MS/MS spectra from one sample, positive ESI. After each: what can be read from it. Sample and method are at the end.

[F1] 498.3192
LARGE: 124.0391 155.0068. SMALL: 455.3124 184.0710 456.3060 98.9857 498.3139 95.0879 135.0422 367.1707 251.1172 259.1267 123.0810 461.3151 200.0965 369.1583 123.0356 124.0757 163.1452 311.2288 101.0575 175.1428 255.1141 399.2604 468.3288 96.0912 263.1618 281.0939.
Neutral losses: C2H2O to 456.3060, HNCO to 455.3124. Retention 7.4 min.

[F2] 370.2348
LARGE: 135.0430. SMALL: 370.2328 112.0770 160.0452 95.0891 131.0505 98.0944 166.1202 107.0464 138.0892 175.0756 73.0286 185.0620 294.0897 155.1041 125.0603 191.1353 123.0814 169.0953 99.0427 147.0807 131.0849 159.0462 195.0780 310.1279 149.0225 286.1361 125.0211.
Fragments with one fitting formula: 123.0814 C8H11O+, 98.0944 C6H12N+, 73.0286 C3H5O2+. Retention 7.7 min.

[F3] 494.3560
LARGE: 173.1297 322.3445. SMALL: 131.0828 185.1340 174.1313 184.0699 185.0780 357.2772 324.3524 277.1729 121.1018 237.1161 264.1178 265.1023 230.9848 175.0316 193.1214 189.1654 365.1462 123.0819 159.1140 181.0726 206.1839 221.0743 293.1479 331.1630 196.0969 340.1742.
Tentatively the lipid LPE O-20:1 (C25H52NO6P, [M+H]+). A better scan would help confirm this. Retention 8.2 min.
Peaks:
- m/z 121.1018 C9H13+
- m/z 131.0828 C10H11+
- m/z 159.1140 C12H15+
- m/z 173.1297 C13H17+
- m/z 184.0699 C5H15NO4P+
- m/z 193.1214 C12H17O2+
- m/z 196.0969 C10H14NO3+
- m/z 293.1479 C13H26O5P+
- m/z 322.3445 C22H44N+ loss of C3H9O6P
- m/z 357.2772 C24H37O2+ loss of CH16NO4P

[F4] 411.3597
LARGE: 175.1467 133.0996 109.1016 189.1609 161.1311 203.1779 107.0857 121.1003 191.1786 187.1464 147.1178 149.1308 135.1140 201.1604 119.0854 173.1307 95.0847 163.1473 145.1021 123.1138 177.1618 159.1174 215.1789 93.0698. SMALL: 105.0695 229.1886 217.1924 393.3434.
Ion C29H47O+, likely [M+H]+ of C29H46O; structure open. Retention 8.5 min.
Possible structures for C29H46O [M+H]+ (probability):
- CC1(C)CCC2CCC3(C)C(=CCC4C5(C)CCC(=O)C(C)(C)C5CCC43C)C2C1: 0.29
- CC1CCC2(C)CCC3(C)C(=CCC4C5(C)CCC(=O)C(C)C5CCC43C)C2C1C: 0.03
- none of these: 0.68
Peaks:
- m/z 93.0698 C7H9+
- m/z 95.0847 C7H11+
- m/z 105.0695 C8H9+
- m/z 107.0857 C8H11+
- m/z 109.1016 C8H13+
- m/z 119.0854 C9H11+
- m/z 121.1003 C9H13+
- m/z 133.0996 C10H13+
- m/z 135.1140 C10H15+
- m/z 149.1308 C11H17+
- m/z 159.1174 C12H15+
- m/z 161.1311 C12H17+
- m/z 163.1473 C12H19+
- m/z 173.1307 C13H17+
- m/z 175.1467 C13H19+
- m/z 177.1618 C13H21+
- m/z 187.1464 C14H19+
- m/z 189.1609 C14H21+
- m/z 191.1786 C14H23+
- m/z 201.1604 C15H21+
- m/z 203.1779 C15H23+
- m/z 215.1789 C16H23+ loss of C13H24O
- m/z 217.1924 C16H25+ loss of C13H22O

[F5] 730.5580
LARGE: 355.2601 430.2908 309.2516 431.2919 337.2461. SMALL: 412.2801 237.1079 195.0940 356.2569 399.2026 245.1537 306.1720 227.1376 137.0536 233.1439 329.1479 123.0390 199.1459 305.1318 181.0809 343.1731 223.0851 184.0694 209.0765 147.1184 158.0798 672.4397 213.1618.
No annotation. Retention 9.6 min.

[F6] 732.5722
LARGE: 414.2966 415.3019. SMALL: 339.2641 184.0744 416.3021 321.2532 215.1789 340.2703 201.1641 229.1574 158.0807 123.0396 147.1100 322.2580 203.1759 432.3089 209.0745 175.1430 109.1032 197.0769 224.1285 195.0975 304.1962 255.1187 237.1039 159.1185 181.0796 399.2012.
Ion C44H78NO7+, likely [M+H]+ of C44H77NO7; structure open. Retention 9.9 min.
Possible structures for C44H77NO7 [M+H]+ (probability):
- CCCCCCC(O)CCCCCCCCCCC(=O)OC1CCC2(C)C(CCC3C2CC(O)C2(C)C(C(C)CCC(=O)NCC(=O)O)CCC32)C1 (in silico): 0.16
- none of these: 0.84
Peaks:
- m/z 158.0807 C7H12NO3+
- m/z 184.0744 C12H10NO+
- m/z 201.1641 C15H21+
- m/z 215.1789 C16H23+
- m/z 229.1574 C16H21O+
- m/z 321.2532 C24H33+
- m/z 339.2641 C24H35O+
- m/z 414.2966 C26H40NO3+

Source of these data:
Listed for the study as a whole: Homo sapiens, Bacteria
Mass spectrometer: Orbitrap Fusion
Preparation in this study: Fecal samples; TMT MS3 quantitative proteomics on Orbitrap Fusion; metabolomics by LC-MS/MS on Bruker Maxis qTOF.
Data set: UC Severity Multiomics MSV000082094
Keywords: Ulcerative Colitis, Metaproteomics, Quantitative Proteomics
